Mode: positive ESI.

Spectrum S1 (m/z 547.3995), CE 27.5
{547.3998, 999} = C33H55O6+ (precursor) | {81.0706, 641} = C6H9+ | {67.0551, 626} = C5H7+ | {95.0861, 392} = C7H11+ | {81.0342, 344} = C5H5O+ | {95.0497, 339} = C6H7O+ |
{79.0549, 329} = C6H7+ | {193.1225, 281} = C12H17O2+ | {91.0548, 277} = C7H7+ | {93.0705, 277} = C7H9+ | {211.1330, 254} = C12H19O3+ | {235.1330, 223} = C14H19O3+ |
{55.0551, 217} = C4H7+ | {83.0862, 217} = C6H11+ | {105.0703, 211} = C8H9+ | {57.0708, 175} = C4H9+ | {69.0707, 171} = C5H9+ | {123.0443, 162} = C7H7O2+
-> Best ion formula, uncertain: C33H55O6+. Estimated probability 0.85.

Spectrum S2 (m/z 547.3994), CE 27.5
{547.3998, 999} = C33H55O6+ (precursor) | {67.0551, 733} = C5H7+ | {81.0706, 708} = C6H9+ | {95.0861, 446} = C7H11+ | {81.0342, 409} = C5H5O+ | {79.0550, 353} = C6H7+ |
{91.0548, 330} = C7H7+ | {95.0498, 325} = C6H7O+ | {211.1331, 304} = C12H19O3+ | {93.0705, 293} = C7H9+ | {193.1226, 292} = C12H17O2+ | {55.0551, 229} = C4H7+ |
{119.0858, 214} = C9H11+ | {109.1016, 205} = C8H13+ | {105.0704, 204} = C8H9+ | {83.0863, 196} = C6H11+ | {69.0707, 188} = C5H9+ | {235.1331, 178} = C14H19O3+
-> Best ion formula, uncertain: C33H55O6+. Estimated probability 0.85.

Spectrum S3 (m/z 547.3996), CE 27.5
{547.3995, 999} = C33H55O6+ (precursor) | {81.0706, 726} = C6H9+ | {67.0550, 709} = C5H7+ | {95.0861, 480} = C7H11+ | {81.0342, 389} = C5H5O+ | {211.1329, 385} = C12H19O3+ |
{79.0549, 370} = C6H7+ | {193.1225, 350} = C12H17O2+ | {91.0548, 326} = C7H7+ | {93.0705, 321} = C7H9+ | {105.0703, 241} = C8H9+ | {95.0497, 240} = C6H7O+ |
{55.0551, 233} = C4H7+ | {119.0858, 231} = C9H11+ | {83.0862, 226} = C6H11+ | {109.1016, 194} = C8H13+ | {69.0707, 189} = C5H9+ | {85.0290, 168} = C4H5O2+
-> Best ion formula, uncertain: C33H55O6+. Estimated probability 0.85.

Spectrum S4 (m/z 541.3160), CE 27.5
{125.0963, 999} = C8H13O+ | {155.0703, 812} = C8H11O3+ | {107.0860, 536} = C8H11+ | {105.0702, 498} = C8H9+ | {93.0705, 479} = C7H9+ | {91.0548, 470} = C7H7+ |
{79.0550, 447} = C6H7+ | {181.0497, 445} = C9H9O4+ | {81.0706, 441} = C6H9+ | {67.0551, 418} = C5H7+ | {343.2633, 400} = C23H35O2+ | {119.0858, 395} = C9H11+ |
{95.0861, 379} = C7H11+ | {387.2522, 312} | {131.0857, 293} = C10H11+ | {159.1168, 278} = C12H15+ | {145.1012, 273} = C11H13+ | {287.2369, 265} = C20H31O+
-> Best ion formula, uncertain: C32H45O7+. Estimated probability 0.82.

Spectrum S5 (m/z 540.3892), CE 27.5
{433.3312, 999} = C27H45O4+ | {57.0708, 578} = C4H9+ | {256.2636, 500} = C16H34NO+ | {311.2957, 417} = C20H39O2+ | {81.0705, 379} = C6H9+ | {95.0861, 353} = C7H11+ |
{70.0659, 210} | {431.3156, 202} = C27H43O4+ | {71.0864, 199} = C5H11+ | {85.0653, 192} = C5H9O+ | {69.0706, 190} = C5H9+ | {88.0763, 185} |
{93.0703, 185} = C7H9+ | {71.0360, 177} | {67.0549, 171} = C5H7+ | {102.0917, 163} | {210.1203, 159} | {79.0550, 155} = C6H7+
-> Best ion formula, uncertain: C30H54NO7+. This spectrum alone may not be enough to confirm it. Estimated probability 0.59.

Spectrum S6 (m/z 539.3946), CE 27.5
{539.3951, 999} = C31H55O7+ (precursor) | {67.0551, 581} = C5H7+ | {57.0708, 570} = C4H9+ | {81.0706, 562} = C6H9+ | {95.0861, 534} = C7H11+ | {55.0551, 506} = C4H7+ |
{71.0863, 456} = C5H11+ | {313.2740, 428} = C19H37O3+ | {209.1174, 362} = C12H17O3+ | {97.1018, 350} = C7H13+ | {79.0550, 341} = C6H7+ | {125.0965, 312} = C8H13O+ |
{83.0863, 309} = C6H11+ | {109.1016, 269} = C8H13+ | {69.0707, 267} = C5H9+ | {93.0705, 255} = C7H9+ | {283.1539, 241} = C15H23O5+ | {85.0291, 237} = C4H5O2+
-> Best ion formula, uncertain: C31H55O7+.

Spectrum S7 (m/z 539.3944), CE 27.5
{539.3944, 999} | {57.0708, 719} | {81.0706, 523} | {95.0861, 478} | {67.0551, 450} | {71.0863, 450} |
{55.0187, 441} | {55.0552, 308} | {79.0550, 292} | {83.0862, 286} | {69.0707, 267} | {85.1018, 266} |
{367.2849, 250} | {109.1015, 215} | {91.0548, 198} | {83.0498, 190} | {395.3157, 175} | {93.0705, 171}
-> Small ions: 109.1015 C8H13+, 95.0861 C7H11+, 93.0705 C7H9+, 91.0548 C7H7+, 85.1018 C6H13+. Commonly read as 91.0548 (benzyl or tropylium), though other structures fit. No formula scored well. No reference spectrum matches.

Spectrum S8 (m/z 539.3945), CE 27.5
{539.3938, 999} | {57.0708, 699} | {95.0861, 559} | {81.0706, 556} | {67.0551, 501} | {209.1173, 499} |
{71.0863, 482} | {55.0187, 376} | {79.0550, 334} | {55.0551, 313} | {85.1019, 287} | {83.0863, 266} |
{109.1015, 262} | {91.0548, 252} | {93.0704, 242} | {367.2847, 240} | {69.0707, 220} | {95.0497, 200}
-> Small ions: 109.1015 C8H13+, 95.0861 C7H11+, 95.0497 C6H7O+, 93.0704 C7H9+, 91.0548 C7H7+. Commonly read as 91.0548 (benzyl or tropylium), though other structures fit. No formula scored well. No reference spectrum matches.

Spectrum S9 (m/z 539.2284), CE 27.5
{137.0598, 999} = C8H9O2+ | {367.1541, 85} = C22H23O5+ | {81.0706, 75} = C6H9+ | {153.0182, 66} = C7H5O4+ | {122.0362, 62} | {95.0861, 57} = C7H11+ |
{93.0704, 50} = C7H9+ | {107.0859, 47} = C8H11+ | {91.0548, 44} = C7H7+ | {151.0757, 42} = C9H11O2+
-> C30H35O9+; most likely C30H34O9 as [M+H]+. No structure assigned. Estimated probability 0.84.

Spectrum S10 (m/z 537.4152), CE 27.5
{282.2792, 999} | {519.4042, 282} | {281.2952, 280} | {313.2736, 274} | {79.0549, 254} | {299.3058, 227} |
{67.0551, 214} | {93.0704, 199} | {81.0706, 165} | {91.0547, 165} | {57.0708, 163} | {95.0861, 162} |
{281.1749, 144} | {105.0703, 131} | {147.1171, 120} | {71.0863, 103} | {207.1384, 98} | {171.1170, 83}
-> Small ions: 171.1170 C13H15+, 147.1171 C11H15+, 105.0703 C8H9+, 95.0861 C7H11+, 93.0704 C7H9+, 91.0547 C7H7+. Commonly read as 91.0547 (benzyl or tropylium), though other structures fit. No formula scored well. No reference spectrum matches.

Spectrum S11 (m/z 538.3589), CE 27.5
{323.2578, 999} | {81.0705, 872} = C6H9+ | {93.0705, 820} = C7H9+ | {95.0862, 778} = C7H11+ | {121.1015, 777} = C9H13+ | {109.1016, 665} = C8H13+ |
{107.0860, 630} = C8H11+ | {305.2479, 521} | {69.0706, 480} = C5H9+ | {79.0551, 448} = C6H7+ | {119.0857, 444} = C9H11+ | {105.0704, 438} = C8H9+ |
{152.0708, 406} = C8H10NO2+ | {67.0551, 390} = C5H7+ | {153.0182, 383} = C7H5O4+ | {170.0814, 372} = C8H12NO3+ | {133.1017, 332} = C10H13+ | {135.1168, 304} = C10H15+
-> Best ion formula, uncertain: C26H52NO10+. Estimated probability 0.87.

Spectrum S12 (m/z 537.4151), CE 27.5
{519.4047, 999} = C32H55O5+ loss of H2O | {281.1749, 629} = C16H25O4+ | {79.0549, 606} = C6H7+ | {313.2737, 578} = C19H37O3+ | {93.0705, 557} = C7H9+ | {67.0551, 546} = C5H7+ |
{91.0548, 546} = C7H7+ | {81.0706, 540} = C6H9+ | {95.0861, 448} = C7H11+ | {57.0708, 434} = C4H9+ | {147.1170, 322} = C11H15+ | {105.0704, 290} = C8H9+ |
{71.0863, 288} = C5H11+ | {207.1385, 246} = C13H19O2+ | {171.1170, 235} = C13H15+ | {119.0859, 223} = C9H11+ | {55.0551, 205} = C4H7+ | {69.0707, 187} = C5H9+
-> Best ion formula, uncertain: C32H57O6+.

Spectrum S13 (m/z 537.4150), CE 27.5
{519.4047, 999} = C32H55O5+ loss of H2O | {313.2736, 827} = C19H37O3+ | {79.0549, 754} = C6H7+ | {93.0705, 711} = C7H9+ | {67.0551, 704} = C5H7+ | {91.0548, 646} = C7H7+ |
{281.1747, 617} = C16H25O4+ | {81.0706, 566} = C6H9+ | {95.0861, 480} = C7H11+ | {57.0708, 449} = C4H9+ | {147.1168, 427} = C11H15+ | {105.0703, 408} = C8H9+ |
{171.1168, 360} = C13H15+ | {207.1382, 341} = C13H19O2+ | {71.0863, 287} = C5H11+ | {119.0858, 264} = C9H11+ | {55.0551, 230} = C4H7+ | {95.0498, 222} = C6H7O+
-> Best ion formula, uncertain: C32H57O6+.

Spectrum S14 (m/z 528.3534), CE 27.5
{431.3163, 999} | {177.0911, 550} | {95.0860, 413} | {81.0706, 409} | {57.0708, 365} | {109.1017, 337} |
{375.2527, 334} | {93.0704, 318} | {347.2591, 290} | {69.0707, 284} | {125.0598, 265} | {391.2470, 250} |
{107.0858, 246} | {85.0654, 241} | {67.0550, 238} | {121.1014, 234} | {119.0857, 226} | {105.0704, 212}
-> Tentative formulas, best first: C28H50NO8+ (70% of fragment height). Under C28H50NO8+: main product ions: 431.3163 C27H43O4+, 347.2591 C22H35O3+, 177.0911 C11H13O2+, 125.0598 C7H9O2+, 121.1014 C9H13+, 119.0857 C9H11+, 109.1017 C8H13+, 107.0858 C8H11+, 105.0704 C8H9+, 95.0860 C7H11+, 93.0704 C7H9+, 85.0654 C5H9O+, 81.0706 C6H9+, 69.0707 C5H9+, 67.0550 C5H7+, 57.0708 C4H9+. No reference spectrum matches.

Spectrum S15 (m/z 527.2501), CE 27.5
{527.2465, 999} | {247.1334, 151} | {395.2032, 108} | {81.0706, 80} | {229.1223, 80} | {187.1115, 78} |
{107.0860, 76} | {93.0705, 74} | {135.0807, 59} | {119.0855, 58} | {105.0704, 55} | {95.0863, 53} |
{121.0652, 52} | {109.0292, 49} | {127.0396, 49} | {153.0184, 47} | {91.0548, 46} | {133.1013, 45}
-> Small ions: 135.0807 C9H11O+, 133.1013 C10H13+, 127.0396 C6H7O3+, 121.0652 C8H9O+, 119.0855 C9H11+, 107.0860 C8H11+, 105.0704 C8H9+, 93.0705 C7H9+, 91.0548 C7H7+. Commonly read as 91.0548 (benzyl or tropylium), though other structures fit. No formula scored well. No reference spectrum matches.

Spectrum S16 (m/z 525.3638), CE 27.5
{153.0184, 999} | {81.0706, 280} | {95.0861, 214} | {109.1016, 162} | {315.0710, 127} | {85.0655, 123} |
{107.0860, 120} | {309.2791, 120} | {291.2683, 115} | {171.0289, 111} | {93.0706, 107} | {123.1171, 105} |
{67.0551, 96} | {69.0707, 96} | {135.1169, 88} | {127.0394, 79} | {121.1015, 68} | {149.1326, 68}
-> Small ions: 171.0289 C7H7O5+, 149.1326 C11H17+, 135.1169 C10H15+, 127.0394 C6H7O3+, 123.1171 C9H15+, 121.1015 C9H13+, 109.1016 C8H13+, 107.0860 C8H11+, 95.0861 C7H11+. No formula scored well. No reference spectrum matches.

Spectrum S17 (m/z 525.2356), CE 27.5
{153.0183, 999} = C7H5O4+ | {135.1169, 505} = C10H15+ | {109.1016, 471} = C8H13+ | {193.1588, 314} = C13H21O+ | {211.1694, 269} = C13H23O2+ | {175.1482, 214} = C13H19+ |
{119.0858, 197} = C9H11+ | {95.0861, 165} = C7H11+ | {171.0289, 124} = C7H7O5+ | {107.0860, 118} = C8H11+ | {81.0706, 108} = C6H9+ | {133.1014, 108} = C10H13+ |
{315.0712, 93} = C13H15O9+ | {67.0550, 92} = C5H7+ | {121.1015, 68} = C9H13+ | {127.0392, 68} = C6H7O3+ | {137.0961, 66} = C9H13O+ | {297.0607, 63} = C13H13O8+
-> C26H37O11+; most likely C26H36O11 as [M+H]+. No structure assigned. Class: Fatty Acyls. Estimated probability 0.83.
Structure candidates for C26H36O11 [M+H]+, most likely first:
CC1=CC(=O)CC(C)(C)C1CCC(C)OC1OC(COC(=O)c2cc(O)c(O)c(O)c2)C(O)C(O)C1O (0.30)
none of these (0.70)

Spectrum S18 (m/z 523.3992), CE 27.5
{523.3995, 999} = C31H55O6+ (precursor) | {81.0342, 903} = C5H5O+ | {57.0708, 575} = C4H9+ | {267.1591, 538} = C15H23O4+ | {193.1226, 505} = C12H17O2+ | {313.2737, 497} = C19H37O3+ |
{211.1328, 468} = C12H19O3+ | {81.0705, 446} = C6H9+ | {71.0863, 414} = C5H11+ | {95.0861, 365} = C7H11+ | {83.0862, 347} = C6H11+ | {67.0551, 331} = C5H7+ |
{505.3886, 293} = C31H53O5+ loss of H2O | {95.0498, 256} = C6H7O+ | {91.0548, 234} = C7H7+ | {105.0704, 224} = C8H9+ | {55.0551, 216} = C4H7+ | {85.1018, 214} = C6H13+
-> Best ion formula, uncertain: C31H55O6+. Estimated probability 0.81.

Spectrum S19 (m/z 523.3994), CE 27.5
{81.0342, 999} = C5H5O+ | {267.1594, 780} = C15H23O4+ | {313.2734, 737} = C19H37O3+ | {193.1223, 689} = C12H17O2+ | {505.3896, 621} = C31H53O5+ loss of H2O | {57.0708, 580} = C4H9+ |
{81.0706, 505} = C6H9+ | {523.3989, 482} = C31H55O6+ (precursor) | {95.0860, 445} = C7H11+ | {71.0863, 391} = C5H11+ | {67.0551, 384} = C5H7+ | {95.0497, 342} = C6H7O+ |
{91.0549, 326} = C7H7+ | {83.0862, 302} = C6H11+ | {85.1019, 267} = C6H13+ | {79.0550, 258} = C6H7+ | {211.1334, 254} = C12H19O3+ | {57.0344, 232} = C3H5O+
-> C31H55O6+; most likely C31H54O6 as [M+H]+. No structure assigned. Estimated probability 0.82.

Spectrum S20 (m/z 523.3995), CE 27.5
{523.3992, 999} = C31H55O6+ (precursor) | {211.1330, 471} = C12H19O3+ | {193.1224, 466} = C12H17O2+ | {57.0708, 450} = C4H9+ | {81.0342, 412} = C5H5O+ | {81.0706, 367} = C6H9+ |
{95.0860, 365} = C7H11+ | {71.0863, 334} = C5H11+ | {67.0550, 322} = C5H7+ | {83.0862, 276} = C6H11+ | {91.0548, 211} = C7H7+ | {85.0290, 205} = C4H5O2+ |
{55.0551, 170} = C4H7+ | {85.1019, 164} = C6H13+ | {105.0702, 160} = C8H9+ | {79.0549, 158} = C6H7+ | {95.0497, 154} = C6H7O+ | {109.1016, 141} = C8H13+
-> Best ion formula, uncertain: C31H55O6+. Estimated probability 0.81.

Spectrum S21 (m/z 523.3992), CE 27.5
{523.3995, 999} = C31H55O6+ (precursor) | {211.1329, 394} = C12H19O3+ | {57.0708, 373} = C4H9+ | {193.1225, 371} = C12H17O2+ | {81.0342, 360} = C5H5O+ | {81.0706, 285} = C6H9+ |
{95.0861, 277} = C7H11+ | {67.0550, 250} = C5H7+ | {83.0862, 244} = C6H11+ | {71.0864, 223} = C5H11+ | {85.0290, 215} = C4H5O2+ | {91.0548, 161} = C7H7+ |
{95.0497, 148} = C6H7O+ | {105.0703, 146} = C8H9+ | {55.0551, 145} = C4H7+ | {79.0550, 140} = C6H7+ | {85.1019, 115} = C6H13+ | {119.0858, 112} = C9H11+
-> Best ion formula, uncertain: C31H55O6+. Estimated probability 0.81.

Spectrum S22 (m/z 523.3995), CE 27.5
{523.3997, 999} = C31H55O6+ (precursor) | {211.1330, 488} = C12H19O3+ | {193.1226, 475} = C12H17O2+ | {57.0708, 470} = C4H9+ | {81.0342, 469} = C5H5O+ | {81.0706, 384} = C6H9+ |
{95.0861, 366} = C7H11+ | {71.0863, 324} = C5H11+ | {67.0551, 323} = C5H7+ | {83.0862, 289} = C6H11+ | {85.0291, 245} = C4H5O2+ | {91.0548, 213} = C7H7+ |
{79.0549, 198} = C6H7+ | {85.1019, 187} = C6H13+ | {55.0551, 173} = C4H7+ | {95.0497, 161} = C6H7O+ | {105.0704, 157} = C8H9+ | {109.1017, 157} = C8H13+
-> Best ion formula, uncertain: C31H55O6+. Estimated probability 0.81.

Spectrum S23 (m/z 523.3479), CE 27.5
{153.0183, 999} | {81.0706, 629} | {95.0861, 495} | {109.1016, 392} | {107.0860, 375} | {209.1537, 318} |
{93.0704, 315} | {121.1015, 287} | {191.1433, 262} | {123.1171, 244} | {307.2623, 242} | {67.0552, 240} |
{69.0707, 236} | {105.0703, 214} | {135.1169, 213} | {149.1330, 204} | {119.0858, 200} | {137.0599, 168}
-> Small ions: 149.1330 C11H17+, 137.0599 C8H9O2+, 135.1169 C10H15+, 123.1171 C9H15+, 121.1015 C9H13+, 119.0858 C9H11+, 109.1016 C8H13+, 107.0860 C8H11+, 105.0703 C8H9+, 95.0861 C7H11+, 93.0704 C7H9+. No formula scored well. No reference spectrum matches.

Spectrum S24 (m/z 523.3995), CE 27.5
{523.3997, 999} = C31H55O6+ (precursor) | {211.1330, 528} = C12H19O3+ | {57.0708, 504} = C4H9+ | {193.1226, 491} = C12H17O2+ | {81.0342, 464} = C5H5O+ | {81.0706, 418} = C6H9+ |
{95.0861, 357} = C7H11+ | {67.0551, 352} = C5H7+ | {71.0863, 318} = C5H11+ | {83.0863, 284} = C6H11+ | {91.0548, 243} = C7H7+ | {85.0291, 241} = C4H5O2+ |
{95.0497, 203} = C6H7O+ | {79.0549, 202} = C6H7+ | {55.0551, 190} = C4H7+ | {85.1019, 187} = C6H13+ | {105.0704, 164} = C8H9+ | {69.0707, 161} = C5H9+
-> Best ion formula, uncertain: C31H55O6+. Estimated probability 0.81.

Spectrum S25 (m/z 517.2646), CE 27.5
{133.1015, 999} = C10H13+ | {137.0963, 582} = C9H13O+ | {191.1432, 488} = C13H19O+ | {209.1538, 250} = C13H21O2+ | {107.0862, 164} = C8H11+ | {207.1383, 140} = C13H19O2+ |
{149.1327, 114} = C11H17+ | {69.0343, 110} = C4H5O+ | {121.1016, 104} = C9H13+ | {105.0704, 99} = C8H9+ | {135.0807, 98} = C9H11O+ | {85.0291, 82} = C4H5O2+ |
{119.0858, 65} = C9H11+ | {91.0550, 62} = C7H7+ | {71.0499, 59} = C4H7O+ | {123.0810, 57} = C8H11O+ | {109.0653, 55} = C7H9O+ | {173.1327, 55} = C13H17+
-> [M+H]+ of C25H40O11; a weak lead is Gusanlungionoside A, CC1=CC(=O)CC(C)(C)C1C=CC(C)OC1OC(CO)C(O)C(O)C1OC1OC(C)C(O)C(O)C1O or something close to it. Class: Fatty Acyls. Estimated probability 0.50.

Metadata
Organism listed for the study: Syzygium hancei
Acquired on: Q Exactive
Dataset: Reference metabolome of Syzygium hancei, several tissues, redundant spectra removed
